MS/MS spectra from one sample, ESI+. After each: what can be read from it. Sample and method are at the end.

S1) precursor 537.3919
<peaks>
m/z 111.1074 (I 4)
m/z 143.0869 (I 3) C11H11+
m/z 173.0948 (I 16) C10H14NaO+
m/z 191.1143 (I 4)
m/z 253.1987 (I 3) C19H25+
m/z 258.1624 (I 36)
m/z 259.1680 (I 8)
m/z 266.2581 (I 3)
m/z 267.1518 (I 6)
m/z 282.2836 (I 5)
m/z 302.2194 (I 7)
m/z 303.2896 (I 4) C18H39O3+
m/z 371.1015 (I 4)
m/z 516.4113 (I 3)
m/z 517.4511 (I 4)
m/z 534.3906 (I 5)
m/z 535.3876 (I 10)
m/z 537.3966 (I 100) C33H54NaO4+ precursor
</peaks>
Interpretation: Best ion formula, uncertain: C33H54NaO4+. This ion alone may not settle the call. Estimated probability 0.81. Retention 12.0 min.

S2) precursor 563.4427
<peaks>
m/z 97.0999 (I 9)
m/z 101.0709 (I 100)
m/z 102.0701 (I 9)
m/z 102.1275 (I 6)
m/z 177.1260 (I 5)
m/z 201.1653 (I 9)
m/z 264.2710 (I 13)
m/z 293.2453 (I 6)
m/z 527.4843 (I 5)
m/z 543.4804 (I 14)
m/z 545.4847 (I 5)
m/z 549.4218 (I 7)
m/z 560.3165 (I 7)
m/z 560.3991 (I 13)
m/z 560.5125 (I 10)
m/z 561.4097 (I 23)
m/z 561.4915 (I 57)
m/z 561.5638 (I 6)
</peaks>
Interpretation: By mass alone: 102.1275 C6H16N+, 101.0709 C4H9N2O+. Retention 11.9 min.

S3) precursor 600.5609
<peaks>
m/z 139.0877 (I 10)
m/z 149.1341 (I 10) C11H17+
m/z 176.1589 (I 10)
m/z 259.2051 (I 12) C18H27O+
m/z 264.2675 (I 22)
m/z 265.2693 (I 13)
m/z 282.2818 (I 19) C18H36NO+
m/z 300.2935 (I 42) C18H38NO2+
m/z 321.2016 (I 11)
m/z 418.3753 (I 13)
m/z 564.5355 (I 56) C36H70NO3+
m/z 565.5378 (I 14)
m/z 582.5517 (I 100) C36H72NO4+
m/z 583.5604 (I 26)
m/z 585.4965 (I 15)
m/z 597.4471 (I 60)
m/z 598.4451 (I 38)
m/z 600.5590 (I 56) C36H74NO5+ precursor
</peaks>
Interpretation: A weak lead: Cer 36:0;O4, C36H73NO5, [M+H]+. Estimated probability 0.58. Retention 11.9 min.

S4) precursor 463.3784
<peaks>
m/z 85.1022 (I 8) C6H13+
m/z 123.0770 (I 3)
m/z 125.0616 (I 4) C7H9O2+
m/z 125.1434 (I 4)
m/z 127.0772 (I 12) C7H11O2+
m/z 128.0794 (I 3)
m/z 139.0762 (I 22) C8H11O2+
m/z 151.0786 (I 4)
m/z 166.0894 (I 5)
m/z 167.0674 (I 3)
m/z 222.0385 (I 4)
m/z 301.2874 (I 5)
m/z 319.3071 (I 4)
m/z 347.3363 (I 9)
m/z 417.3722 (I 6) C28H49O2+
m/z 445.3680 (I 16) C29H49O3+
m/z 446.3777 (I 11)
m/z 463.3804 (I 100) C29H51O4+ precursor
</peaks>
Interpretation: The ion is C29H51O4+. A better scan would help confirm this. Estimated probability 0.96. Retention 11.8 min.
Ranked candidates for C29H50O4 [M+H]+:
  Alpha-Tocospiro A, CC(=O)C1(O)C(C)=C(C)C(=O)C12CCC(C)(CCCC(C)CCCC(C)CCCC(C)C)O2, p=0.13
  CC(=O)C12OC(C)(CCCC(C)CCCC(C)CCCC(C)C)CCC1(O)C(=O)C(C)=C2C, p=0.06
  CC1=C(C)C(=O)C2(CCC(C)(CCCC(C)CCCC(C)CCCC(C)C)O2)C(C)(O)C1=O, p=0.03
  none of these, p=0.78

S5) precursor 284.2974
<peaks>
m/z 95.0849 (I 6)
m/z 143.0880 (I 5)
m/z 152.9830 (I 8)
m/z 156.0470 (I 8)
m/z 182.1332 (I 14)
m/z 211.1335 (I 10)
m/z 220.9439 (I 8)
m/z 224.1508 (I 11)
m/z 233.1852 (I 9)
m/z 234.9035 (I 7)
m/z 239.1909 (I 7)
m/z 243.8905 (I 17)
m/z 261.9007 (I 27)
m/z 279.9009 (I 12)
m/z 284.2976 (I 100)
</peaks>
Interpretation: Best ion formula, uncertain: C18H38NO+. A better scan would help confirm this. Retention 12.0 min.

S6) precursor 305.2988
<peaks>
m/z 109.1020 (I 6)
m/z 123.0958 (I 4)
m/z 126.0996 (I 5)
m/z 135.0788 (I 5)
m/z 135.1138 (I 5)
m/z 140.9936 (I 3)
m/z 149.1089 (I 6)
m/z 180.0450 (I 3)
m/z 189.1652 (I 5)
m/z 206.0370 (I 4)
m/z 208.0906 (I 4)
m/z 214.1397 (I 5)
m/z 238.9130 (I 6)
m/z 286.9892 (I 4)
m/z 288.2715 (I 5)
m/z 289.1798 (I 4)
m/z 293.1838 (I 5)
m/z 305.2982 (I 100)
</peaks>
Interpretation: Best ion formula, uncertain: C20H37N2+. A better scan would help confirm this. Retention 11.8 min.

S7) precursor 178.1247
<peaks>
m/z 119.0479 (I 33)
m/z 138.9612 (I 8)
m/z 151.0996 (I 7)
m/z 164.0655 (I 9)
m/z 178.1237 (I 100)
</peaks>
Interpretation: The ion is C11H16NO+. A better scan would help confirm this. Retention 11.9 min.

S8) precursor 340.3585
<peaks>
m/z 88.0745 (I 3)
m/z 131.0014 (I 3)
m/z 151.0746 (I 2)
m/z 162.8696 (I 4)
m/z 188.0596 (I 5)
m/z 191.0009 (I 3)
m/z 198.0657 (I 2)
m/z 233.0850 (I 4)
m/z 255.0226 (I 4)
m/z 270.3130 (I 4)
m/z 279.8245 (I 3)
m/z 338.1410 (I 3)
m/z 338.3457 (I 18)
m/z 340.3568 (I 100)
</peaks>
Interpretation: Best ion formula, uncertain: C22H46NO+. Retention 12.0 min.

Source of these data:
Organism or sample type: Mus musculus
Acquired on: maXis
Study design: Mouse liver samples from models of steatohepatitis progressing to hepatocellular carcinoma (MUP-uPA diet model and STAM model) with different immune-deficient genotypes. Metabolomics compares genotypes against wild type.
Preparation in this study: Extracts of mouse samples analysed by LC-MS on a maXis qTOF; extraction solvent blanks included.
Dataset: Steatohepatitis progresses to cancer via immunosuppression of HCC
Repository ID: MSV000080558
